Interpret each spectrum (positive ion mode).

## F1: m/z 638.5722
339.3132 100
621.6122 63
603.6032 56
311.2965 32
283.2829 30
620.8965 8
Ion formula probably C39H76NO5+. This scan alone may not settle the call. Much of the strong signal is not assigned to this ion. Elutes at 23.3 min.

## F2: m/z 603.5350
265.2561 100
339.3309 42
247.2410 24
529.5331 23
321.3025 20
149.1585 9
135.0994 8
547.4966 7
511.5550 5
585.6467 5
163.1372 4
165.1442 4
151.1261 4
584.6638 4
Composition C39H71O4+; not identified further. This scan alone may not settle the call. Elutes at 23.4 min.

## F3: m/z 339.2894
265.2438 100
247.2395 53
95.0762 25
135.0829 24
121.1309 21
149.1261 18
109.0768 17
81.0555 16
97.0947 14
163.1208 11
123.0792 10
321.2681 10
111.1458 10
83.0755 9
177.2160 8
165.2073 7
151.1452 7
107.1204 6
Low-mass fragments fit 109.0768 C6H9N2+. Elutes at 23.4 min.

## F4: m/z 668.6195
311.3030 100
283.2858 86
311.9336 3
Composition C41H82NO5+; not identified further. This scan alone may not settle the call. Elutes at 23.4 min.

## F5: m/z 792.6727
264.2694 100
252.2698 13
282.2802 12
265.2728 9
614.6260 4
Likely the lipid HexCer 42:2;O2 (C48H91NO8, [M+H-H2O]+). Elutes at 23.4 min.
Peak assignments: 252.2698 = C17H34N+; 264.2694 = C18H34N+; 282.2802 = C18H36NO+; 614.6260 = C42H80NO+ (C6H10O6 lost)

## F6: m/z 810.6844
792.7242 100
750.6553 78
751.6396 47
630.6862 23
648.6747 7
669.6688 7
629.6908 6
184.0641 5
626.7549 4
Composition C48H92NO8+; not identified further. This scan alone may not settle the call. Elutes at 23.5 min.

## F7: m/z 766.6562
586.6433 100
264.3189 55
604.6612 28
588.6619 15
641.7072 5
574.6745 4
Likely the lipid HexCer 40:1;O2 (C46H89NO8, [M+H-H2O]+). This scan alone may not settle the call. Elutes at 23.5 min.

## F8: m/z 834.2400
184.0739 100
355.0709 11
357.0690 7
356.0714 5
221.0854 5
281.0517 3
Likely siloxane background ion. This scan alone may not settle the call. Elutes at 23.6 min.

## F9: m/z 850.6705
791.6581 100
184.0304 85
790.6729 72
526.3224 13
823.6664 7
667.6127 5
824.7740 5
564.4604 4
Likely the lipid PC O-42:5 (C50H92NO7P, [M+H]+). This scan alone may not settle the call. Elutes at 23.8 min.
Peak assignments: 791.6581 = C48H90NO5P+•

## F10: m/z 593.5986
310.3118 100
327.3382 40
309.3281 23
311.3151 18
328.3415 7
Likely CCCCCCCCCCCCCCCCCC(=O)NCCNC(=O)CCCCCCCCCCCCCCCCC or a close isomer (C38H76N2O2, [M+H]+). Class: Fatty Acyls. Elutes at 23.9 min.
Peak assignments: 309.3281 = C20H41N2+; 310.3118 = C20H40NO+; 327.3382 = C20H43N2O+
Ranked candidates for C38H76N2O2 [M+H]+: CCCCCCCCCCCCCCCCCC(=O)NCCNC(=O)CCCCCCCCCCCCCCCCC, p=75%; none of these, p=25%

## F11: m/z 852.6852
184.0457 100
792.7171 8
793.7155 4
Ion formula probably C50H95NO7P+. This scan alone may not settle the call. Elutes at 23.9 min.

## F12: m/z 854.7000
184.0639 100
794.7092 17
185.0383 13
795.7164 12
Ion formula probably C50H97NO7P+. This scan alone may not settle the call. Elutes at 23.9 min.

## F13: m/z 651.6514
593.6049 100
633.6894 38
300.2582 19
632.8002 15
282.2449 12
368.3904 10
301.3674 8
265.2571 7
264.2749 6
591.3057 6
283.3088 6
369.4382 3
Likely inorganic or metal-containing ion. This scan alone may not settle the call. Elutes at 23.9 min.

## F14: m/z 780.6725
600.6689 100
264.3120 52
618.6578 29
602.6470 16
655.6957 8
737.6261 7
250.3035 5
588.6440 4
Composition C47H90NO7+; not identified further. This scan alone may not settle the call. Elutes at 24.0 min.

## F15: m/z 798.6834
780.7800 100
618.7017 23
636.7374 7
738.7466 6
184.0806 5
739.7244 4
Composition C47H92NO8+; not identified further. This scan alone may not settle the call. Much of the strong signal is not assigned to this ion. Elutes at 24.0 min.

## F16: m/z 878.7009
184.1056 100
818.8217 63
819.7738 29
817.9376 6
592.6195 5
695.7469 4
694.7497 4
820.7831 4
Ion formula probably C52H97NO7P+. Much of the strong signal is not assigned to this ion. Elutes at 24.0 min.

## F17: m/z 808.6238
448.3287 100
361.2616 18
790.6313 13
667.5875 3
Composition C47H87NO7P+; not identified further. This scan alone may not settle the call. Elutes at 24.1 min.

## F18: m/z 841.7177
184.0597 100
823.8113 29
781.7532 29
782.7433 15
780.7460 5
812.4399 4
Ion formula probably C49H98N2O6P+. This scan alone may not settle the call. Elutes at 24.1 min.

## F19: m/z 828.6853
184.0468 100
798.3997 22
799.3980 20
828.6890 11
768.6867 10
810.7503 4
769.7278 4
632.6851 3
Composition C48H95NO7P+; not identified further. This scan alone may not settle the call. Elutes at 24.1 min.

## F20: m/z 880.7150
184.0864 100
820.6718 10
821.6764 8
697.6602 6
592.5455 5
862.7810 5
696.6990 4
Ion formula probably C52H99NO7P+. This scan alone may not settle the call. Elutes at 24.2 min.
Peak assignments: 592.5455 = C34H75NO4P+; 821.6764 = C50H94O6P+ (C2H5NO lost)

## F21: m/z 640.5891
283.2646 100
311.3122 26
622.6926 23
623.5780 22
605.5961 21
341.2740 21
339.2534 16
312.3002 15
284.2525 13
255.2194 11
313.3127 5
Ion formula probably C39H78NO5+. Elutes at 24.3 min.

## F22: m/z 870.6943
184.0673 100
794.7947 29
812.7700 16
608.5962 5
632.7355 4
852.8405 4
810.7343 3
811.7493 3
Ion formula probably C50H97NO8P+. Much of the strong signal is not assigned to this ion. Elutes at 24.3 min.

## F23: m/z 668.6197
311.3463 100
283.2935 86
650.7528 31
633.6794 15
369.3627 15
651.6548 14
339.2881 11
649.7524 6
Composition C41H82NO5+; not identified further. This scan alone may not settle the call. Much of the strong signal is not assigned to this ion. Elutes at 24.4 min.

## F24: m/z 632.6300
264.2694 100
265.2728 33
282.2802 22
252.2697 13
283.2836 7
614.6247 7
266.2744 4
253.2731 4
Likely inorganic or metal-containing ion. This scan alone may not settle the call. Elutes at 24.4 min.

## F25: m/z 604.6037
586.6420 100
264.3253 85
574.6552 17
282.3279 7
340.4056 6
Ion formula probably C40H78NO2+. This scan alone may not settle the call. Much of the strong signal is not assigned to this ion. Elutes at 24.5 min.

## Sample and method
Source: Homo sapiens
Instrument: LTQ Velos ETD
Run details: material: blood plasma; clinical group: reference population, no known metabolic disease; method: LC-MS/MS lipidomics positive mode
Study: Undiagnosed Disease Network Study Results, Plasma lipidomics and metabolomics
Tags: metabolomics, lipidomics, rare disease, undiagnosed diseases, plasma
